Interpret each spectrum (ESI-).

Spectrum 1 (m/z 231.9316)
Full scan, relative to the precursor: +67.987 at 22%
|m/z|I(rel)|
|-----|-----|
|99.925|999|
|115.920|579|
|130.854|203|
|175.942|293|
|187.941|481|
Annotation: Reads as inorganic or metal-containing ion. (p = 0.65). Retention 3.7 min. Collision energy 57.

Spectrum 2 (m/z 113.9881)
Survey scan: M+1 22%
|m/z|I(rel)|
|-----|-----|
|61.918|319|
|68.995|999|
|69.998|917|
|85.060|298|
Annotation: Composition C2F3O2-; not identified further. What was isolated is the M+1 isotope of that ion. Retention 3.7 min. Collision energy 57.

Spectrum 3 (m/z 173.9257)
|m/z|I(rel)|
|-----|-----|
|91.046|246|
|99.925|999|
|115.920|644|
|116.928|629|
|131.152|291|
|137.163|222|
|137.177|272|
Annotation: Reads as metal adduct ion. (p = 0.86). Retention 3.7 min. Collision energy 57.

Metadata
Instrument: Thermo Q Exactive HF hybrid Orbitrap
Study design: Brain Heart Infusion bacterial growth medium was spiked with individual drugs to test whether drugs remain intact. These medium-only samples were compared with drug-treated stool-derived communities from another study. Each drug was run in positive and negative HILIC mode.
Run type: medium control
Medium: Brain Heart Infusion
Material: bacterial growth medium
Sample: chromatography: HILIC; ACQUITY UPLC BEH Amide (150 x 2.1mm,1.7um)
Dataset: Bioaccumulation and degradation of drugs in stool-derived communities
